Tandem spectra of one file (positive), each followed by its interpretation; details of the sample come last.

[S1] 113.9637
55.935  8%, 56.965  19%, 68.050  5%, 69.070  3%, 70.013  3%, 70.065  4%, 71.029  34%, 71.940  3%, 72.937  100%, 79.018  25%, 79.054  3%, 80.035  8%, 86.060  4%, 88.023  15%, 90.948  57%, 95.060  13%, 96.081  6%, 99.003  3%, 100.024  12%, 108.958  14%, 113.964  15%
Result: Probably not a sample metabolite as such: iron adduct ion, FeC2H4NO+. Retention 0.3 min.

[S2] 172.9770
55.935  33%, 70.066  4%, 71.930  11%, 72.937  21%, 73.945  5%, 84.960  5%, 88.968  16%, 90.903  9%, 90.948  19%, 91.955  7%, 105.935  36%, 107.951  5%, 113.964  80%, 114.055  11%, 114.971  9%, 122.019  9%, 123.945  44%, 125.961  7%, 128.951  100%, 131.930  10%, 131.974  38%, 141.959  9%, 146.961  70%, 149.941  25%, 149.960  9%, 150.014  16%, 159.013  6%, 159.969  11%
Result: Likely inorganic or metal-containing ion. Retention 0.3 min.

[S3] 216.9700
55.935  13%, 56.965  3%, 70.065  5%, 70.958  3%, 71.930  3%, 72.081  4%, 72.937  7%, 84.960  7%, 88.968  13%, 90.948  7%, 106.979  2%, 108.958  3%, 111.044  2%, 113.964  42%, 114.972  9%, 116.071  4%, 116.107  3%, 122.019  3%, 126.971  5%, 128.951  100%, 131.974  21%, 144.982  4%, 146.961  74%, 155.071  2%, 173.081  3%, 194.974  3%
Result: Likely inorganic or metal-containing ion. Retention 0.3 min.

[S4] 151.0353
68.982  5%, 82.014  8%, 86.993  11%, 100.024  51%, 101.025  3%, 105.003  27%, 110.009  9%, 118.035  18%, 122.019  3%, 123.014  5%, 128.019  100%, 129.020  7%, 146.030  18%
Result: Probably not a sample metabolite as such: magnesium adduct ion, MgC5H7N2O2+. Retention 0.3 min.

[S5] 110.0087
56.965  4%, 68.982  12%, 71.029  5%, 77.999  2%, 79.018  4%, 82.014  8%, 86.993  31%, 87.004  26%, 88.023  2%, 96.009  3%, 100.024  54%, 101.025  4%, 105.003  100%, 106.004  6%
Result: Probably not a sample metabolite as such: magnesium adduct ion, MgC3H4NO2+. Retention 0.3 min.

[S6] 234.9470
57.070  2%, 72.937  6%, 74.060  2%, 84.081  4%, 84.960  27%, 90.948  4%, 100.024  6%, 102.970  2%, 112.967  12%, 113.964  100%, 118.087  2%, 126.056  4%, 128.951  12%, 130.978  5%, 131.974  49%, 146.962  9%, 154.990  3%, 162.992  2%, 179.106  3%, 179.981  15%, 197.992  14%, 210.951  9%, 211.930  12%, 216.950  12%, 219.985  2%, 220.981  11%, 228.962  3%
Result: Likely inorganic or metal-containing ion. Retention 0.3 min.

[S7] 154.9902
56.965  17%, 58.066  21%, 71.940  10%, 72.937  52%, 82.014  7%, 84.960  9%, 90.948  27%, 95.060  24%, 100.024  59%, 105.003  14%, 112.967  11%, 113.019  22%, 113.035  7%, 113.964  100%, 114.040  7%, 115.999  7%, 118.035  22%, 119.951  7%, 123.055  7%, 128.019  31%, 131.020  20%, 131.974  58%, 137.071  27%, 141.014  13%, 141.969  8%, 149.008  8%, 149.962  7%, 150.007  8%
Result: Likely inorganic or metal-containing ion. A better scan would help confirm this. Retention 0.3 min.

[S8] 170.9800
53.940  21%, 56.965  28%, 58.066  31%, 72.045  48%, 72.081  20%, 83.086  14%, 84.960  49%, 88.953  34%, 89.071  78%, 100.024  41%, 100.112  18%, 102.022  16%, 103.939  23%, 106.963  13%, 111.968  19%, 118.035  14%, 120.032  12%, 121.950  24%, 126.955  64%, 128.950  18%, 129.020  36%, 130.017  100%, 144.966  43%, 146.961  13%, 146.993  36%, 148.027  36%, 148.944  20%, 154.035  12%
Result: Neutral losses: CH2O2 + H2O to 106.963. Retention 0.3 min.

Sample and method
Source given for the study: environmental samples
Acquired on: Q Exactive
Preparation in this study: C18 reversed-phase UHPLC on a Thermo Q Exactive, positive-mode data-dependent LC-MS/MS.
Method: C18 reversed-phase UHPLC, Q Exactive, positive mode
Study: EMP 500 Metabolomics
Repository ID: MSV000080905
